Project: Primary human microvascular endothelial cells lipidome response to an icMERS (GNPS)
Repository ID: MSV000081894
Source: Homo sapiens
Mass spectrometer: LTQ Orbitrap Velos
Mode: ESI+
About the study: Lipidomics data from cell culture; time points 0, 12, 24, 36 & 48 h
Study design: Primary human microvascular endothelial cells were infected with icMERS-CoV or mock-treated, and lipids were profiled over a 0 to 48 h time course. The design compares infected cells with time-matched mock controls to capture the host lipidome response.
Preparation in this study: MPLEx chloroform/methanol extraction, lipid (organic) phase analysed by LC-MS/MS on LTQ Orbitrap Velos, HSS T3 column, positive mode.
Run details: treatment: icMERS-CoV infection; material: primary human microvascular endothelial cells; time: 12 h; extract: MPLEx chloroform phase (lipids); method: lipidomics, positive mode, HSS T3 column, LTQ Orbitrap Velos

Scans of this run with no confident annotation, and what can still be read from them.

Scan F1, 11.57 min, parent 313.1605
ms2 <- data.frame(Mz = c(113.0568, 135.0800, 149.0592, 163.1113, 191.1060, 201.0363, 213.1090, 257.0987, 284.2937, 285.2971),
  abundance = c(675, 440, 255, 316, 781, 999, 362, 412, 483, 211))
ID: Tentative composition C14H26NaO6+. A better scan would help confirm this. Estimated probability 0.80.
Assigned peaks: 257.0987 C10H18NaO6+ (loss of C4H8); 213.1090 C9H18NaO4+ (loss of C5H8O2); 201.0363 C6H10NaO6+ (loss of C8H16); 191.1060 C12H15O2+ (loss of C2H11NaO4); 163.1113 C11H15O+ (loss of C3H11NaO5); 149.0592 C9H9O2+ (loss of C5H17NaO4); 135.0800 C9H11O+ (loss of C5H15NaO5); 113.0568 C4H10NaO2+
Ranked candidates for C14H26O6 [M+Na]+: CC(C)(C)OC(=O)OCCCCOC(=O)OC(C)(C)C (in silico) (10%); other (90%)

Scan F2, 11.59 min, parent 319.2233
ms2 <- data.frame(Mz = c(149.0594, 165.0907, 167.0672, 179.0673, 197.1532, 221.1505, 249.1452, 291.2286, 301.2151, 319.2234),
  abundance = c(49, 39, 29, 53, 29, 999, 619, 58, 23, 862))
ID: Tentative composition C18H32NaO3+. A better scan would help confirm this. Estimated probability 0.70.
Assigned peaks: 319.2234 C18H32NaO3+ (precursor); 291.2286 C17H32NaO2+ (loss of CO); 249.1452 C13H22NaO3+ (loss of C5H10); 221.1505 C12H22NaO2+ (loss of C6H10O); 179.0673 C8H12NaO3+ (loss of C10H20)

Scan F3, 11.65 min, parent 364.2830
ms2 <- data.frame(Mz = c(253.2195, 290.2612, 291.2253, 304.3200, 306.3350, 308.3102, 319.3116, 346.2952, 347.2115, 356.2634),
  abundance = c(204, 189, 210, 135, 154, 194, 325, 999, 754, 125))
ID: Ion formula C22H38NO3+; adduct and structure open. A better scan would help confirm this. Much of the strong signal is not assigned to this ion.

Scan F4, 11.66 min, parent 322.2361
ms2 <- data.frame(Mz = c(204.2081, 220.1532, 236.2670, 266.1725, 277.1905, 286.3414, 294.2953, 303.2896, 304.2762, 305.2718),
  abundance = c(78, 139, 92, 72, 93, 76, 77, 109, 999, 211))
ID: Tentative composition C19H32NO3+.

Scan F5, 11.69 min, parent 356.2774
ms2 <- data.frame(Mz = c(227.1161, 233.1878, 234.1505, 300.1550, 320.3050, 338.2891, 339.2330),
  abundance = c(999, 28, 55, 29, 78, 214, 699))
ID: Tentative composition C20H38NO4+. A better scan would help confirm this.

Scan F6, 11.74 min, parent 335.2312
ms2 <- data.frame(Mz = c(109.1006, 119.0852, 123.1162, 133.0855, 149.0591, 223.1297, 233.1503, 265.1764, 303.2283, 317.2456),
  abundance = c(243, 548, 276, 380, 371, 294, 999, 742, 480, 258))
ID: Tentative composition C19H31N2O3+. A better scan would help confirm this.

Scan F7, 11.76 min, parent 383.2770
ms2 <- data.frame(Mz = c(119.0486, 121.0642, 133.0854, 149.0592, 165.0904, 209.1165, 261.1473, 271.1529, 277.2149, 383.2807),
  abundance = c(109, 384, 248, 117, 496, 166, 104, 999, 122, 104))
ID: Likely Triton X-45(n=4), CC(C)(C)CC(C)(C)c1ccc(OCCOCCOCCOCCO)cc1 (C22H38O5, [M+H]+). Estimated probability 0.75.
Assigned peaks: 383.2807 C22H39O5+ (precursor); 277.2149 C18H29O2+ (loss of C4H10O3); 271.1529 C14H23O5+ (loss of C8H16); 209.1165 C12H17O3+ (loss of C10H22O2); 165.0904 C10H13O2+; 149.0592 C9H9O2+; 121.0642 C8H9O+; 119.0486 C8H7O+
Ranked candidates for C22H38O5 [M+H]+: Triton X-45(n=4), CC(C)(C)CC(C)(C)c1ccc(OCCOCCOCCOCCO)cc1 (75%); other (25%)

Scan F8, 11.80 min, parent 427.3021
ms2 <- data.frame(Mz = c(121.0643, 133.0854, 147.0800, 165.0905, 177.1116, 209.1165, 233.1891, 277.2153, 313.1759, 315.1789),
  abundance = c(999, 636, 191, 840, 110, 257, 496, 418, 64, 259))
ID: [M+H]+ of C24H42O6; best candidate, uncertain: CC(C)(C)CC(C)(C)c1ccc(OCCOCCOCCOCCOCCO)cc1. Estimated probability 0.69.
Assigned peaks: 315.1789 C16H27O6+ (loss of C8H16); 277.2153 C18H29O2+ (loss of C6H14O4); 233.1891 C16H25O+ (loss of C8H18O5); 209.1165 C12H17O3+; 165.0905 C10H13O2+; 147.0800 C10H11O+; 121.0643 C8H9O+
Ranked candidates for C24H42O6 [M+H]+: CC(C)(C)CC(C)(C)c1ccc(OCCOCCOCCOCCOCCO)cc1 (69%); CCCCCC(C)(C)c1ccc(OCCOCCOCCOCCOCCO)cc1 (4%); other (27%)

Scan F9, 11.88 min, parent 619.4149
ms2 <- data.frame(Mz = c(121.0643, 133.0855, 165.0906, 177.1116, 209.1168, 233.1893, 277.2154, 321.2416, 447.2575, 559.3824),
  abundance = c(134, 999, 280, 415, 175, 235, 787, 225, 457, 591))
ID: Fragments with one fitting formula: 133.0855 C6H13O3+. Often a marker: 133.0855 (polyethylene glycol unit); isomers are possible. Candidate ion formulas, none certain: C31H59N2O10+ (score 0.13, explains 100%). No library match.

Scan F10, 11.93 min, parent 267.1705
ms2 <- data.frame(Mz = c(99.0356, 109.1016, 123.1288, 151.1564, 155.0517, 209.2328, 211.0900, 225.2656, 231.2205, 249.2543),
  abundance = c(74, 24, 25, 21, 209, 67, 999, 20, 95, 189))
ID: Tentative composition C12H28O4P+. Much of the strong signal is not assigned to this ion.

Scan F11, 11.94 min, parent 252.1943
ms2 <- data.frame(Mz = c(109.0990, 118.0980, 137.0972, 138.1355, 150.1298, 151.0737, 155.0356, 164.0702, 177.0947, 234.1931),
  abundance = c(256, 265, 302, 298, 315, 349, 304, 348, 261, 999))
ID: Tentative composition C15H26NO2+.

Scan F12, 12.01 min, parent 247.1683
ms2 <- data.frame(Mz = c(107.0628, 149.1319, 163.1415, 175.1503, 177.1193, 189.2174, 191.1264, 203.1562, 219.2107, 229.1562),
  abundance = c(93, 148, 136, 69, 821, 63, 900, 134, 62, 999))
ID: Ion formula C16H23O2+; adduct and structure open. A better scan would help confirm this. Much of the strong signal is not assigned to this ion.

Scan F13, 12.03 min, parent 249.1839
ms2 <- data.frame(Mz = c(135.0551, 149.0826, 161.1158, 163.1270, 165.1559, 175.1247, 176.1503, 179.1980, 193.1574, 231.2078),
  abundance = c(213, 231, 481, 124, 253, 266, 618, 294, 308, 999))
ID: Tentative composition C16H25O2+. A better scan would help confirm this. Much of the strong signal is not assigned to this ion.

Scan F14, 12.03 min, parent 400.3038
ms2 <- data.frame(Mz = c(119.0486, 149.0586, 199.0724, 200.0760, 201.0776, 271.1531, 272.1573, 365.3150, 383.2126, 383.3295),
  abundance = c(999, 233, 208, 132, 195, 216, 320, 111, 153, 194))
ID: [M+NH4]+ of C22H38O5; best candidate, uncertain: Triton X-45(n=4), CC(C)(C)CC(C)(C)c1ccc(OCCOCCOCCOCCO)cc1. Class: Benzene and substituted derivatives. A better scan would help confirm this. Estimated probability 0.59.
Assigned peaks: 271.1531 C14H23O5+ (loss of C8H19N); 149.0586 C9H9O2+; 119.0486 C8H7O+
Ranked candidates for C22H38O5 [M+NH4]+: Triton X-45(n=4), CC(C)(C)CC(C)(C)c1ccc(OCCOCCOCCOCCO)cc1 (59%); CCCCCC(C)(C)c1ccc(OCCOCCOCCOCCO)cc1 (3%); other (38%)

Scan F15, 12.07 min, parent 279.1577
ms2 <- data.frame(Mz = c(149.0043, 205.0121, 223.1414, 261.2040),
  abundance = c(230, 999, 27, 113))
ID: Ion formula C16H23O4+; adduct and structure open. A better scan would help confirm this. Much of the strong signal is not assigned to this ion.

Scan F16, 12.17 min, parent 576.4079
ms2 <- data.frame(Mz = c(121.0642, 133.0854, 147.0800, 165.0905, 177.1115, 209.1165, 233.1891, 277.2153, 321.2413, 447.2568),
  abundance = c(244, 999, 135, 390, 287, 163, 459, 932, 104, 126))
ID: [M+NH4]+ of C30H54O9; best candidate, uncertain: Anapoe-X-114, CC(C)(C)CC(C)(C)c1ccc(OCCOCCOCCOCCOCCOCCOCCOCCO)cc1. Class: Benzene and substituted derivatives. Estimated probability 0.61.
Assigned peaks: 447.2568 C22H39O9+ (loss of C8H19N); 277.2153 C18H29O2+; 233.1891 C16H25O+; 209.1165 C12H17O3+; 177.1115 C8H17O4+; 165.0905 C10H13O2+; 147.0800 C10H11O+; 133.0854 C6H13O3+; 121.0642 C8H9O+
Ranked candidates for C30H54O9 [M+NH4]+: Anapoe-X-114, CC(C)(C)CC(C)(C)c1ccc(OCCOCCOCCOCCOCCOCCOCCOCCO)cc1 (61%); other (39%)

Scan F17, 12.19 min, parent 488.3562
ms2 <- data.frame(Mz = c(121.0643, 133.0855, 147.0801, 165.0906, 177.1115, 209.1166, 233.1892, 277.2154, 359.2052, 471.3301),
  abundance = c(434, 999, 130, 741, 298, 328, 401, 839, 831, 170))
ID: Likely CC(C)(C)CC(C)(C)c1ccc(OCCOCCOCCOCCOCCOCCO)cc1 (C26H46O7, [M+NH4]+). Class: Benzene and substituted derivatives. Estimated probability 0.73.
Assigned peaks: 471.3301 C26H47O7+ (loss of NH3); 359.2052 C18H31O7+ (loss of C8H19N); 233.1892 C16H25O+; 209.1166 C12H17O3+; 165.0906 C10H13O2+; 147.0801 C10H11O+; 121.0643 C8H9O+
Ranked candidates for C26H46O7 [M+NH4]+: CC(C)(C)CC(C)(C)c1ccc(OCCOCCOCCOCCOCCOCCO)cc1 (73%); other (27%)

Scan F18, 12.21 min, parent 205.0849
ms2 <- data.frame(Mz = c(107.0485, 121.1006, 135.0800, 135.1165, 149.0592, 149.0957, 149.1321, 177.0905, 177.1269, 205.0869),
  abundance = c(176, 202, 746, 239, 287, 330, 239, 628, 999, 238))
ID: Tentative composition C12H13O3+. Estimated probability 0.71.
Assigned peaks: 205.0869 C12H13O3+ (precursor); 177.0905 C11H13O2+ (loss of CO); 149.0957 C10H13O+ (loss of C2O2); 149.0592 C9H9O2+ (loss of C3H4O); 135.0800 C9H11O+ (loss of C3H2O2); 121.1006 C9H13+ (loss of C3O3); 107.0485 C7H7O+ (loss of C5H6O2)

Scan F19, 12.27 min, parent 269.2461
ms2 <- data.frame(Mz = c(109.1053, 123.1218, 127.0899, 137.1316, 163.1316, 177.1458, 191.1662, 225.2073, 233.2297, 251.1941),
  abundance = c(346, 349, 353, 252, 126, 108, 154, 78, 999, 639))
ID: Tentative composition C17H33O2+. Much of the strong signal is not assigned to this ion.

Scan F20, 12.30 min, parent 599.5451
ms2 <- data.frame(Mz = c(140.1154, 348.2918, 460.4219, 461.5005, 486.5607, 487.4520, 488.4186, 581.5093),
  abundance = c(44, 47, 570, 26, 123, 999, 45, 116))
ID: Ion formula C35H67N8+; adduct and structure open. A better scan would help confirm this.

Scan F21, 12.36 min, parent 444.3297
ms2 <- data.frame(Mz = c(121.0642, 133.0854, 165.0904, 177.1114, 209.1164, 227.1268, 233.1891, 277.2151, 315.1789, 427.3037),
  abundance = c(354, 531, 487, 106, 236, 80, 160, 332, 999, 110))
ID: Likely CC(C)(C)CC(C)(C)c1ccc(OCCOCCOCCOCCOCCO)cc1 (C24H42O6, [M+NH4]+). Class: Benzene and substituted derivatives. Estimated probability 0.71.
Assigned peaks: 427.3037 C24H43O6+ (loss of NH3); 315.1789 C16H27O6+ (loss of C8H19N); 233.1891 C16H25O+; 227.1268 C12H19O4+; 209.1164 C12H17O3+; 165.0904 C10H13O2+; 121.0642 C8H9O+
Ranked candidates for C24H42O6 [M+NH4]+: CC(C)(C)CC(C)(C)c1ccc(OCCOCCOCCOCCOCCO)cc1 (71%); CCCCCC(C)(C)c1ccc(OCCOCCOCCOCCOCCO)cc1 (4%); other (25%)

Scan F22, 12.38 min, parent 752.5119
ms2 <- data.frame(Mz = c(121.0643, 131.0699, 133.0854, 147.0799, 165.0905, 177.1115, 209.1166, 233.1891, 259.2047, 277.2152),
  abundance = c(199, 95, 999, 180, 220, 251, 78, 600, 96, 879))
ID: Tentatively CC(C)(C)CC(C)(C)c1ccc(OCCOCCOCCOCCOCCOCCOCCOCCOCCOCCOCCOCCO)cc1 or a related isomer (C38H70O13, [M+NH4]+). Estimated probability 0.51.
Assigned peaks: 277.2152 C18H29O2+; 259.2047 C18H27O+; 233.1891 C16H25O+; 209.1166 C12H17O3+; 177.1115 C8H17O4+; 165.0905 C10H13O2+; 147.0799 C10H11O+; 133.0854 C6H13O3+; 131.0699 C6H11O3+; 121.0643 C8H9O+
Ranked candidates for C38H70O13 [M+NH4]+: CC(C)(C)CC(C)(C)c1ccc(OCCOCCOCCOCCOCCOCCOCCOCCOCCOCCOCCOCCO)cc1 (25%); CCCCCCCCc1ccc(OCCOCCOCCOCCOCCOCCOCCOCCOCCOCCOCCOCCO)cc1 (17%); other (58%)

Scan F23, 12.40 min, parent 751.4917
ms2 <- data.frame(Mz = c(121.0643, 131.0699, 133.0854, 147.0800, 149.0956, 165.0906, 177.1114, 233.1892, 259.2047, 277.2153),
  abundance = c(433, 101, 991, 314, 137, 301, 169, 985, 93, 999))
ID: Fragments with one fitting formula: 131.0699 C6H11O3+. Candidate ion formulas, none certain: C49H67O6+ (score 0.14, explains 97%); C42H71O11+ (score 0.10, explains 97%); C37H71N2O13+ (score 0.08, explains 100%). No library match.

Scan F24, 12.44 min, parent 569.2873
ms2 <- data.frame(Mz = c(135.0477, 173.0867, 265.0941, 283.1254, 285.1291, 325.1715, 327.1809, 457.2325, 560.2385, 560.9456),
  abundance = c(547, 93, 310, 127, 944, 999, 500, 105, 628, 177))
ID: Tentative composition C36H41O6+. A better scan would help confirm this. Much of the strong signal is not assigned to this ion.

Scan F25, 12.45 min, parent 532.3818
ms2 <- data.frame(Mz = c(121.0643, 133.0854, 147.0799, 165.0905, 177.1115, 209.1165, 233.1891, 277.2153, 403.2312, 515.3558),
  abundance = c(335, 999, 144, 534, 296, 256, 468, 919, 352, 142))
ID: Likely CC(C)(C)CC(C)(C)c1ccc(OCCOCCOCCOCCOCCOCCOCCO)cc1 (C28H50O8, [M+NH4]+). Class: Benzene and substituted derivatives. Estimated probability 0.74.
Assigned peaks: 515.3558 C28H51O8+ (loss of NH3); 403.2312 C20H35O8+ (loss of C8H19N); 277.2153 C18H29O2+; 233.1891 C16H25O+; 209.1165 C12H17O3+; 165.0905 C10H13O2+; 147.0799 C10H11O+; 121.0643 C8H9O+
Ranked candidates for C28H50O8 [M+NH4]+: CC(C)(C)CC(C)(C)c1ccc(OCCOCCOCCOCCOCCOCCOCCO)cc1 (74%); other (26%)

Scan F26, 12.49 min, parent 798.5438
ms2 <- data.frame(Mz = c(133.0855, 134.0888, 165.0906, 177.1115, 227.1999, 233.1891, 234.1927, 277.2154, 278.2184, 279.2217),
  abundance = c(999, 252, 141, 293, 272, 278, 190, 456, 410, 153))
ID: Tentative composition C40H78NO14+. The selected precursor is its M+2 isotope peak. Estimated probability 0.58.

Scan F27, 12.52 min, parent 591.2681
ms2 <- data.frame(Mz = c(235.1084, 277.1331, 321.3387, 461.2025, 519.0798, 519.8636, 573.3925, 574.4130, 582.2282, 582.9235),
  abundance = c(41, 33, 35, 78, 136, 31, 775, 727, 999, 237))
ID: Tentative composition C36H40NaO6+. This ion alone may not settle the call. Much of the strong signal is not assigned to this ion.

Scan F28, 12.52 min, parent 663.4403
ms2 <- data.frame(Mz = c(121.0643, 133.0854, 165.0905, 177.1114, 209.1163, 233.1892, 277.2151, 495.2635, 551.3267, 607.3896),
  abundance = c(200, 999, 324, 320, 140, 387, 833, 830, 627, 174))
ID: Candidate ion formulas, none certain: C33H63N2O11+ (score 0.10, explains 97%). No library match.

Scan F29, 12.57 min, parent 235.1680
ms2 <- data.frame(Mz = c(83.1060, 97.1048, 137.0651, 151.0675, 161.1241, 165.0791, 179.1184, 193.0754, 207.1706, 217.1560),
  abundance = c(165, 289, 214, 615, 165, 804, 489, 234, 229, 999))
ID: Tentative composition C15H23O2+. Much of the strong signal is not assigned to this ion.

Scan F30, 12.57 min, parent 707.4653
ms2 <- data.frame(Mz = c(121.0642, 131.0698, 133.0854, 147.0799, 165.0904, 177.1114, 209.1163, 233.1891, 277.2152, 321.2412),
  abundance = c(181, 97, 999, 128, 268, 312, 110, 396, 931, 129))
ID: Fragments with one fitting formula: 131.0698 C6H11O3+. Candidate ion formulas, none certain: C47H63O5+ (score 0.26, explains 94%); C35H67N2O12+ (score 0.11, explains 100%). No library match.

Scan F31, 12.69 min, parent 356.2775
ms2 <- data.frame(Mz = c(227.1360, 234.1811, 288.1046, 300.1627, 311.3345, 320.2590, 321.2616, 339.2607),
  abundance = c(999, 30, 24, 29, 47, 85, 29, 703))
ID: Ion formula C20H38NO4+; adduct and structure open. A better scan would help confirm this. Much of the strong signal is not assigned to this ion.

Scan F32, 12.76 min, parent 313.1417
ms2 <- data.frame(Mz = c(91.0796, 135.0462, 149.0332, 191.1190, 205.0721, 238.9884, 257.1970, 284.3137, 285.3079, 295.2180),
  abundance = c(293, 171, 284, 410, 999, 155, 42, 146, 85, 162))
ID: Ion formula C19H21O4+; adduct and structure open. A better scan would help confirm this. Much of the strong signal is not assigned to this ion.

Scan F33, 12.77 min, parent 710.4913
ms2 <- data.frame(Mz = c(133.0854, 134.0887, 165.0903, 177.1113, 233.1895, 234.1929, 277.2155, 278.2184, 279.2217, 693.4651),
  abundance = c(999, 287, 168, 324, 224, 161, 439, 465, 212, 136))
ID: Neutral losses: NH3 to 693.4651. No confident formula. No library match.

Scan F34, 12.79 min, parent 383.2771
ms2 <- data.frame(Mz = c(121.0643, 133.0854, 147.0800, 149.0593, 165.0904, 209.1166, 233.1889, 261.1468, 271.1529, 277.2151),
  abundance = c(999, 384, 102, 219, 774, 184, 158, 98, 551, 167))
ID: Likely Triton X-45(n=4), CC(C)(C)CC(C)(C)c1ccc(OCCOCCOCCOCCO)cc1 (C22H38O5, [M+H]+). Class: Benzene and substituted derivatives. Estimated probability 0.75.
Assigned peaks: 277.2151 C18H29O2+ (loss of C4H10O3); 271.1529 C14H23O5+ (loss of C8H16); 233.1889 C16H25O+ (loss of C6H14O4); 209.1166 C12H17O3+ (loss of C10H22O2); 165.0904 C10H13O2+; 149.0593 C9H9O2+; 147.0800 C10H11O+; 121.0643 C8H9O+
Ranked candidates for C22H38O5 [M+H]+: Triton X-45(n=4), CC(C)(C)CC(C)(C)c1ccc(OCCOCCOCCOCCO)cc1 (75%); other (25%)
